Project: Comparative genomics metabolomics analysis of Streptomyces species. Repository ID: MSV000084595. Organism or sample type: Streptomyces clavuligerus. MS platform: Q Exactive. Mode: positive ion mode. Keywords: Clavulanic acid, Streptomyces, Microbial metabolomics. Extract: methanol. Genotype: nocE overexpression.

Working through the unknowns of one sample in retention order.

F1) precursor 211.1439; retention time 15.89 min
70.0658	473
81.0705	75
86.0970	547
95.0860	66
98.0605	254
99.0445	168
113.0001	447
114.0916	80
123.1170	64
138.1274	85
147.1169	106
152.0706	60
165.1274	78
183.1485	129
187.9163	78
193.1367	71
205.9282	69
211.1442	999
Tentatively Cyclo(proline-leucine), CC(C)CC1NC(=O)C2CCCN2C1=O or a related isomer (C11H18N2O2, [M+H]+). Likely class: Carboxylic acids and derivatives. (p = 0.61).
Peaks:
70.0658 C4H8N+
81.0705 C6H9+
86.0970 C5H12N+
95.0860 C7H11+
98.0605 C5H8NO+
99.0445 C5H7O2+
114.0916 C6H12NO+ (C5H7NO lost)
123.1170 C9H15+ (C2H4N2O2 lost)
138.1274 C9H16N+ (C2H3NO2 lost)
152.0706 C8H10NO2+ (C3H9N lost)
183.1485 C10H19N2O+ (CO lost)
211.1442 C11H19N2O2+ (precursor)
Structure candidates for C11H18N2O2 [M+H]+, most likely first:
Cyclo(proline-leucine), CC(C)CC1NC(=O)C2CCCN2C1=O: 61%
not listed: 39%

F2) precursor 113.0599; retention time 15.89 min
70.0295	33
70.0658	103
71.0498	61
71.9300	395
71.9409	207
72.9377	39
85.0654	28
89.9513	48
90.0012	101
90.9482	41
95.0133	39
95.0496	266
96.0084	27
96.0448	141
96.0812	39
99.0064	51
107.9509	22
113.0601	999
Precursor loses H2O to 95.0496, C2H2O to 71.0498. Low-mass fragments fit 95.0496 C6H7O+, 85.0654 C5H9O+.

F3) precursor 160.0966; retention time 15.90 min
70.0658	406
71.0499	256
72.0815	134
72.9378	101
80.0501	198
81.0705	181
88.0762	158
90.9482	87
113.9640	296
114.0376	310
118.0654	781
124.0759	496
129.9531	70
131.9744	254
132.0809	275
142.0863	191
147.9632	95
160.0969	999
Likely formula C7H13NO3 ([M+H]+, ion C7H14NO3+).

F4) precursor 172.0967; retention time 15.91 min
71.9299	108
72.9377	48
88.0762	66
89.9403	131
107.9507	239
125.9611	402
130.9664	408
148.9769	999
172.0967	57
Best ion formula, uncertain: C8H14NO3+. This ion alone may not settle the call. Some main peaks are unassigned, so the spectrum may be mixed.

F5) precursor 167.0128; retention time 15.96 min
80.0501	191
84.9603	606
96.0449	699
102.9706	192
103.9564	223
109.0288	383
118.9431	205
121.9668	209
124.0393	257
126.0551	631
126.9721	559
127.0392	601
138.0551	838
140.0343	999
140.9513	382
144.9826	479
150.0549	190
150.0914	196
Reads as inorganic or metal-containing ion. A better scan would help confirm this. (p = 0.78)

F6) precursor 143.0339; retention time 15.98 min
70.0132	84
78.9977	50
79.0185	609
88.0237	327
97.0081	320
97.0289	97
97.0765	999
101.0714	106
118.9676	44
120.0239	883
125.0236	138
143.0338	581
Likely formula C6H6O4 ([M+H]+, ion C6H7O4+). Some main peaks are unassigned, so the spectrum may be mixed.

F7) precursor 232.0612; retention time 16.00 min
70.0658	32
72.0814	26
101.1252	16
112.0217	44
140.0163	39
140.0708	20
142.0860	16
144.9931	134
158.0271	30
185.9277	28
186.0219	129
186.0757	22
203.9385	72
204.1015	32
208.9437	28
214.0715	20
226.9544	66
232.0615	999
Best ion formula, uncertain: C7H15NNaO4S+. This ion alone may not settle the call.
